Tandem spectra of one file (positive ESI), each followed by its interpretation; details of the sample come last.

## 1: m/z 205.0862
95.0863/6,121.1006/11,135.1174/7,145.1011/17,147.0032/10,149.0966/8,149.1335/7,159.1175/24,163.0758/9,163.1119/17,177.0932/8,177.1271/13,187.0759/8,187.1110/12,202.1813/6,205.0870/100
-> Best ion formula, uncertain: C12H13O3+. A better scan would help confirm this. Retention 13.2 min.

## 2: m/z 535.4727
93.0698/6 <C7H9+>,95.0855/31 <C7H11+>,97.1011/17 <C7H13+>,107.0856/5 <C8H11+>,109.1013/34 <C8H13+>,111.0807/3 <C7H11O+>,111.1169/9 <C8H15+>,121.1014/23 <C9H13+>,123.1171/14 <C9H15+>,125.1329/2 <C9H17+>,135.1172/20 <C10H15+>,137.1328/5 <C10H17+>,149.1328/7 <C11H17+>,153.1277/2 <C10H17O+>,191.1799/12 <C14H23+>,209.1905/21 <C14H25O+>,235.2429/2 <C17H31+>,253.2530/10 <C17H33O+>,367.1472/4,423.2095/39,479.2719/8,535.4736/100 <C34H63O4+ precursor>
-> The ion is C34H63O4+. Retention 13.3 min.

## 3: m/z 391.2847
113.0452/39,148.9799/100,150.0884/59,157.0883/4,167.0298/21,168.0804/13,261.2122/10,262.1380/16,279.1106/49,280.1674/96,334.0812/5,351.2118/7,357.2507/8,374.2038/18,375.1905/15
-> Ion C24H39O4+, likely [M+H]+ of C24H38O4; structure open. Much of the strong signal is not assigned to this ion. Retention 13.4 min.

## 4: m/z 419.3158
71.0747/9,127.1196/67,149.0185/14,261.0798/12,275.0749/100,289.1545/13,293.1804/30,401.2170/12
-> The ion is C26H43O4+. A better scan would help confirm this. Much of the strong signal is not assigned to this ion. Retention 13.5 min.

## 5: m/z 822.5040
325.1432/6 <C20H21O4+>,368.1357/25 <C18H21N2NaO5+•>,382.1906/10 <C23H25N3NaO+>,386.1654/15 <C27H20N3+>,586.3312/100 <C38H45NNaO3+>,588.2655/5,604.3476/53 <C34H49N2NaO6+•>,765.5178/4,766.4855/36
-> Ion C48H69N3NaO7+, likely [M+Na]+ of C48H69N3O7; structure open. A better scan would help confirm this. Retention 13.6 min.
Structure candidates for C48H69N3O7 [M+Na]+, most likely first: 0.05 CC(C)(C)c1cc(Cn2c(=O)n(Cc3cc(C(C)(C)C)c(O)c(C(C)(C)C)c3)c(=O)n(Cc3cc(C(C)(C)C)c(O)c(C(C)(C)CO)c3)c2=O)cc(C(C)(C)C)c1O (in silico) | 0.03 CC(C)(C)c1cc(Cn2c(=O)n(Cc3cc(C(C)(C)C)c(O)c(C(C)(C)C)c3)c(=O)n(C(O)c3cc(C(C)(C)C)c(O)c(C(C)(C)C)c3)c2=O)cc(C(C)(C)C)c1O (in silico) | 0.03 CC(C)(C)c1cc(Cn2c(=O)n(Cc3cc(C(C)(C)C)c(O)c(C(C)(C)C)c3)c(=O)n(Cc3cc(C(C)(C)C)c(O)c(C(C)(C)C)c3O)c2=O)cc(C(C)(C)C)c1O (in silico) | 0.89 something else

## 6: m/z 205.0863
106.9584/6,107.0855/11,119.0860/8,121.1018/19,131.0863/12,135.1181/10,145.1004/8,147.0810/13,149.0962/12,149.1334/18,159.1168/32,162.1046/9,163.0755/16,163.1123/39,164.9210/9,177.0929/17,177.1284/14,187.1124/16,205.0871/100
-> The ion is C12H13O3+. A better scan would help confirm this. Retention 13.6 min.

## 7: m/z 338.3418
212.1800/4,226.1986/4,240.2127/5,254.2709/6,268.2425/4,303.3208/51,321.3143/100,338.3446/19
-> Best ion formula, uncertain: C22H44NO+. Retention 13.8 min.

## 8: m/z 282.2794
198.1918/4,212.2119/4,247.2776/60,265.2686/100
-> The ion is C18H36NO+. A better scan would help confirm this. Much of the strong signal is not assigned to this ion. Retention 13.8 min.

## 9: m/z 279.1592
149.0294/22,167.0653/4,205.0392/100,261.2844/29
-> The ion is C16H23O4+. A better scan would help confirm this. Much of the strong signal is not assigned to this ion. Retention 13.8 min.

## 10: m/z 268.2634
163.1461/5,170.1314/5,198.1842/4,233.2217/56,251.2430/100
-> Best ion formula, uncertain: C17H34NO+. Much of the strong signal is not assigned to this ion. Retention 13.8 min.

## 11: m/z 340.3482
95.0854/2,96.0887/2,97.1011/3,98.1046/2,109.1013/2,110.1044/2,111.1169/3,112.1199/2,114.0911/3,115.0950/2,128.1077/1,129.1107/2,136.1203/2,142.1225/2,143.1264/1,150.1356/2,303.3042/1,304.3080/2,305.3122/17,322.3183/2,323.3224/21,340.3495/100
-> Losses from the precursor: NH3 to 323.3224, H2O + NH3 to 305.3122. Small ions: 128.1077 C7H14NO+, 114.0911 C6H12NO+, 111.1169 C8H15+, 109.1013 C8H13+, 97.1011 C7H13+, 95.0854 C7H11+. Formula: undetermined. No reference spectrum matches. Retention 13.9 min.

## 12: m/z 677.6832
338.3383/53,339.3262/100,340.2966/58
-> Best ion formula, uncertain: C44H87N2O2+. The selected precursor is its M+2 isotope peak. Retention 13.9 min.

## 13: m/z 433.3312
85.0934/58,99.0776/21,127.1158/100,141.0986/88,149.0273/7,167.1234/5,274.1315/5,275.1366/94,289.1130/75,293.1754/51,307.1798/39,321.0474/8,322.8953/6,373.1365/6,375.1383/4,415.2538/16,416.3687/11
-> Best ion formula, uncertain: C27H45O4+. Much of the strong signal is not assigned to this ion. Retention 14.0 min.

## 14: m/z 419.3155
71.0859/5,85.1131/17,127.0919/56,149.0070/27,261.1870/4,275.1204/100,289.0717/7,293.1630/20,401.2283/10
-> Best ion formula, uncertain: C26H43O4+. A better scan would help confirm this. Much of the strong signal is not assigned to this ion. Retention 14.0 min.

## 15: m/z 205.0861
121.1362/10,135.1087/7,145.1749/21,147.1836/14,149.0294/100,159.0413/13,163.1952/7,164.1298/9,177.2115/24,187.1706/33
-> Best ion formula, uncertain: C12H13O3+. A better scan would help confirm this. Much of the strong signal is not assigned to this ion. Retention 14.0 min.

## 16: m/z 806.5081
241.1786/7 <C12H26NaO3+>,370.1891/42 <C22H25N3NaO+>,588.3527/100 <C34H49N2NaO5+•>
-> Ion C48H69N3NaO6+, likely [M+Na]+ of C48H69N3O6; structure open. Class: Benzene and substituted derivatives. A better scan would help confirm this. Retention 14.2 min.
Structure candidates for C48H69N3O6 [M+Na]+, most likely first: 0.30 Irganox 3114, CC(C)(C)c1cc(Cn2c(=O)n(Cc3cc(C(C)(C)C)c(O)c(C(C)(C)C)c3)c(=O)n(Cc3cc(C(C)(C)C)c(O)c(C(C)(C)C)c3)c2=O)cc(C(C)(C)C)c1O | 0.70 something else

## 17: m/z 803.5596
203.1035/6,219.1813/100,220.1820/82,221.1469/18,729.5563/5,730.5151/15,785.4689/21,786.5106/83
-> Best ion formula, uncertain: C48H73N4O6+. The selected precursor is its M+2 isotope peak. Retention 14.2 min.

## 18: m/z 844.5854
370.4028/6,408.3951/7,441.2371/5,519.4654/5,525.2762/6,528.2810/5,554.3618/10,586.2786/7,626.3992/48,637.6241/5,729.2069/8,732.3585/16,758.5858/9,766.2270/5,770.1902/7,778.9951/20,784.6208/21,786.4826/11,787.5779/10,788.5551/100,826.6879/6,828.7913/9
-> Best ion formula, uncertain: C49H83NO8P+. Retention 14.2 min.

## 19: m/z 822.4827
386.1868/6 <C24H24N3O2+>,604.3652/100 <C37H50NO6+>,766.5835/54
-> Tentatively Irganox 3114, CC(C)(C)c1cc(Cn2c(=O)n(Cc3cc(C(C)(C)C)c(O)c(C(C)(C)C)c3)c(=O)n(Cc3cc(C(C)(C)C)c(O)c(C(C)(C)C)c3)c2=O)cc(C(C)(C)C)c1O (C48H69N3O6, [M+K]+). Another ion of the same compound would help confirm this. Retention 14.2 min.

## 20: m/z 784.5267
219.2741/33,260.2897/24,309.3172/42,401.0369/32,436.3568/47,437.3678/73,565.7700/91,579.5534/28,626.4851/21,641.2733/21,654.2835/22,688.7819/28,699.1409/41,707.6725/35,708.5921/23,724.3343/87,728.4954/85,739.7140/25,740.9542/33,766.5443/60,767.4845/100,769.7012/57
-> Best ion formula, uncertain: C48H70N3O6+. Another ion of the same compound would help confirm this. Retention 14.2 min.

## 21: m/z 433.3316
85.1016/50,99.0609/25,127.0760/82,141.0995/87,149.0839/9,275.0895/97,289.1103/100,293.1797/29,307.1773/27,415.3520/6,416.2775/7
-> Best ion formula, uncertain: C27H45O4+. A better scan would help confirm this. Much of the strong signal is not assigned to this ion. Retention 14.3 min.

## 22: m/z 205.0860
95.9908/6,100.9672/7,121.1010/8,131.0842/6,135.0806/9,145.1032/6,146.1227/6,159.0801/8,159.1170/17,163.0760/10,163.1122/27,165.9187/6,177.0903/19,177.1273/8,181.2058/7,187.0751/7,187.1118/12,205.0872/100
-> Best ion formula, uncertain: C12H13O3+. A better scan would help confirm this. Retention 14.4 min.

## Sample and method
Instrument: LTQ Velos ETD
This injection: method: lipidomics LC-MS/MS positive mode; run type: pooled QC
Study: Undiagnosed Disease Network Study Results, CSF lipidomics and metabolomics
